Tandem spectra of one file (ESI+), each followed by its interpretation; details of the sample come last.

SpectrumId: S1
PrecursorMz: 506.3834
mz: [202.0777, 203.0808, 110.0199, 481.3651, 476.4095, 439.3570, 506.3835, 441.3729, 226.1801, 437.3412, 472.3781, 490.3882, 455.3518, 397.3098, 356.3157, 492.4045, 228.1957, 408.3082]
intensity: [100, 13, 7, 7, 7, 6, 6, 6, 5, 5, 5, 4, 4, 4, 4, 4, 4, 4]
Ion formula probably C30H52NO5+. This scan alone may not settle the call. Confidence 0.69.

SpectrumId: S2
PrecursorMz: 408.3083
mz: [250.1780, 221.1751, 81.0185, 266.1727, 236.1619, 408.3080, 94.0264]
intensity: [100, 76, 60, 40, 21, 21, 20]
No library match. Ranked ion formulas (unconfirmed): C22H43NNaO4+, score 0.10.

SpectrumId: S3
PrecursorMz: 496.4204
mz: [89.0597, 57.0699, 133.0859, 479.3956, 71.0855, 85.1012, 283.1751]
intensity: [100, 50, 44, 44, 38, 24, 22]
Tentatively 3,6,9,12,15,18-Hexaoxadotriacontan-1-ol, CCCCCCCCCCCCCCOCCOCCOCCOCCOCCOCCO or a related isomer (C26H54O7, [M+NH4]+). Confidence 0.58.
Structure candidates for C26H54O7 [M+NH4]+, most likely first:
  3,6,9,12,15,18-Hexaoxadotriacontan-1-ol, CCCCCCCCCCCCCCOCCOCCOCCOCCOCCOCCO, p=0.58
  other, p=0.42

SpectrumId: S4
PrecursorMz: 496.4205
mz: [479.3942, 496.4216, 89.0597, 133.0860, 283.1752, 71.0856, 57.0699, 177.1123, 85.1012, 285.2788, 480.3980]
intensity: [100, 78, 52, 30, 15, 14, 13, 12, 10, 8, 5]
Tentatively 3,6,9,12,15,18-Hexaoxadotriacontan-1-ol, CCCCCCCCCCCCCCOCCOCCOCCOCCOCCOCCO or a related isomer (C26H54O7, [M+NH4]+). Confidence 0.56.
Structure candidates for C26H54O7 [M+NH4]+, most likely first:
  3,6,9,12,15,18-Hexaoxadotriacontan-1-ol, CCCCCCCCCCCCCCOCCOCCOCCOCCOCCOCCO, p=0.56
  other, p=0.44

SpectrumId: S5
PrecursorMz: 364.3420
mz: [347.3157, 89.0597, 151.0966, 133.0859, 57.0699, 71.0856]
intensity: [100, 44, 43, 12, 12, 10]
Tentatively 2-[2-(2-tetradecoxyethoxy)ethoxy]ethanol, CCCCCCCCCCCCCCOCCOCCOCCO or a related isomer (C20H42O4, [M+NH4]+). Likely class: Organooxygen compounds. Confidence 0.70.
Structure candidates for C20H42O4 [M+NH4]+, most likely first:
  2-[2-(2-tetradecoxyethoxy)ethoxy]ethanol, CCCCCCCCCCCCCCOCCOCCOCCO, p=0.70
  other, p=0.30

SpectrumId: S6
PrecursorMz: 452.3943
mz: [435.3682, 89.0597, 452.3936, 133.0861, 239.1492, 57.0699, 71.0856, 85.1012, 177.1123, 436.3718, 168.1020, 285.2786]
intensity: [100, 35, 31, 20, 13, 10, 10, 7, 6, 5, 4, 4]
Tentatively CCCCCCCCCCCCCCOCCOCCOCCOCCOCCO or a related isomer (C24H50O6, [M+NH4]+). Likely class: Organooxygen compounds. Confidence 0.52.
Structure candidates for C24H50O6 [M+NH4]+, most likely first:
  CCCCCCCCCCCCCCOCCOCCOCCOCCOCCO, p=0.52
  other, p=0.48

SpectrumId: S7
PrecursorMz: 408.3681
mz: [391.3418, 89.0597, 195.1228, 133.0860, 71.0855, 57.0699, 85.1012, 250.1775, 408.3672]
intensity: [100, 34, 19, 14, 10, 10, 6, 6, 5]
Tentatively 2-[2-[2-(2-tetradecoxyethoxy)ethoxy]ethoxy]ethanol, CCCCCCCCCCCCCCOCCOCCOCCOCCO or a related isomer (C22H46O5, [M+NH4]+). Likely class: Organooxygen compounds. Confidence 0.66.
Structure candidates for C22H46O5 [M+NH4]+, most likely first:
  2-[2-[2-(2-tetradecoxyethoxy)ethoxy]ethoxy]ethanol, CCCCCCCCCCCCCCOCCOCCOCCOCCO, p=0.66
  other, p=0.34

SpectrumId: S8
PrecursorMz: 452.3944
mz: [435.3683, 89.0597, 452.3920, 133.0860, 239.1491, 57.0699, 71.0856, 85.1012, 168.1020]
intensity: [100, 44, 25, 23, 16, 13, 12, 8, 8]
Tentatively CCCCCCCCCCCCCCOCCOCCOCCOCCOCCO or a related isomer (C24H50O6, [M+NH4]+). Confidence 0.51.
Structure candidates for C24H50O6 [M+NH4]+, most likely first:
  CCCCCCCCCCCCCCOCCOCCOCCOCCOCCO, p=0.51
  other, p=0.49

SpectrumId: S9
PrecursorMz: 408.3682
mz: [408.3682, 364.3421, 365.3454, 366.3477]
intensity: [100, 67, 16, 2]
Composition C22H50NO5+; not identified further. This scan alone may not settle the call.

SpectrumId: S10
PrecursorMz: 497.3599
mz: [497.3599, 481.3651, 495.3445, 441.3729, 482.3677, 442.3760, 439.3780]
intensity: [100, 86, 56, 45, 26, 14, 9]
Ion formula probably C30H50NaO4+. This scan alone may not settle the call.

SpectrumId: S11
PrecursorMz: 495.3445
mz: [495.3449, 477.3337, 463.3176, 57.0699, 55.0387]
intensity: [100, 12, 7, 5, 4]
C30H48NaO4+; most likely C30H48O4 as [M+Na]+. No structure assigned. Confidence 0.76.

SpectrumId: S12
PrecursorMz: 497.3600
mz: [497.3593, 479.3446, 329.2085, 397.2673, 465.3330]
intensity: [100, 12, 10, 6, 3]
Ion formula probably C30H50NaO4+. This scan alone may not settle the call.

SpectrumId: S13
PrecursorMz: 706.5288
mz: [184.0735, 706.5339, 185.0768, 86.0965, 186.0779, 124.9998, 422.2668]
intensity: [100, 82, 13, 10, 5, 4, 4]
Likely the lipid PC 30:1 (C38H74NO8P, [M+H]+). What was isolated is the M+2 isotope of that ion. Confidence 0.82.

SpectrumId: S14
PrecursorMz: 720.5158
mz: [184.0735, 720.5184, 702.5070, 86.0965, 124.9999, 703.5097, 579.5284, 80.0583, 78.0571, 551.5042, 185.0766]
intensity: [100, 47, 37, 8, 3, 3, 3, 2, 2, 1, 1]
A weak lead: PC 30:1;O, C38H75NO9P, [M]+. This scan alone may not settle the call. Confidence 0.77.

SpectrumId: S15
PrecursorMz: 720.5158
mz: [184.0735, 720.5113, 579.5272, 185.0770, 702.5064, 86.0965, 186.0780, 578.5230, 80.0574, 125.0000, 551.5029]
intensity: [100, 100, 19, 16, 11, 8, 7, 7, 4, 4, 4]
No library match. Formula: undetermined. Mass differences fit H2O to 702.5064. Fragments with one fitting formula: 86.0965 C5H12N+.

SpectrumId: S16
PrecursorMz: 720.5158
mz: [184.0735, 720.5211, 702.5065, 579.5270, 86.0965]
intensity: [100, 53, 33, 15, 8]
A weak lead: PC 30:1;O, C38H75NO9P, [M]+. This scan alone may not settle the call. Confidence 0.77.

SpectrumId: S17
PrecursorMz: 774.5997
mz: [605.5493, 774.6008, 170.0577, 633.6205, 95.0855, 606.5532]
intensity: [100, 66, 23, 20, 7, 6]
Tentatively CCCCCCC=CCCCCCCCCCCCC(=O)OC(COC(=O)CCCCCCCCCCCCCCC)COP(=O)(O)OCCN(C)C or a related isomer (C43H84NO8P, [M+H]+). Confidence 0.52.

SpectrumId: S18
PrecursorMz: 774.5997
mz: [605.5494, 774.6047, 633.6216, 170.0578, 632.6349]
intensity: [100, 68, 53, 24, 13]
Tentatively CCCCCCC=CCCCCCCCCCCCC(=O)OC(COC(=O)CCCCCCCCCCCCCCC)COP(=O)(O)OCCN(C)C or a related isomer (C43H84NO8P, [M+H]+). Confidence 0.52.

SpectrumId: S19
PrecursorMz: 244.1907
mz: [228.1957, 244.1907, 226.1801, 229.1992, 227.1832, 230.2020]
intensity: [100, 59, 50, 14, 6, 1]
Composition C13H26NO3+; not identified further.

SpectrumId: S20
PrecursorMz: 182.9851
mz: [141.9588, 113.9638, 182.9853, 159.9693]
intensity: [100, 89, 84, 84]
Reads as inorganic or metal-containing ion. Confidence 0.80.

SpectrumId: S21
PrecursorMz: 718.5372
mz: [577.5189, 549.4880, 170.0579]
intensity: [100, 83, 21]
C39H77NO8P+; most likely C39H76NO8P as [M+H]+. No structure assigned. Likely class: Glycerophospholipids. Confidence 0.89.

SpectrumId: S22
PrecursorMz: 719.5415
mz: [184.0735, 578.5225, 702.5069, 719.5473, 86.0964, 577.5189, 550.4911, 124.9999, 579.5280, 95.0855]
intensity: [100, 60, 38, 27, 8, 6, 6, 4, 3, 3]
Composition C39H77NO8P+; not identified further. What was isolated is the M+1 isotope of that ion. Confidence 0.98.

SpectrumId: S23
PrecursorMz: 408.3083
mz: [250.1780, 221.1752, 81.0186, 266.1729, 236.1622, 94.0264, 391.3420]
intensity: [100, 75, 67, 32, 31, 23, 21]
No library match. Ranked ion formulas (unconfirmed): C22H43NNaO4+, score 0.09.

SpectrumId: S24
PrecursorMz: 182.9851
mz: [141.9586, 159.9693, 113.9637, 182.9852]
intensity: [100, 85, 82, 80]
Reads as inorganic or metal-containing ion. Confidence 0.80.

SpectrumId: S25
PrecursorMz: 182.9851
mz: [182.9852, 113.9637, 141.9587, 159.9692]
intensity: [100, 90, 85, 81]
Reads as inorganic or metal-containing ion. This scan alone may not settle the call. Confidence 0.78.
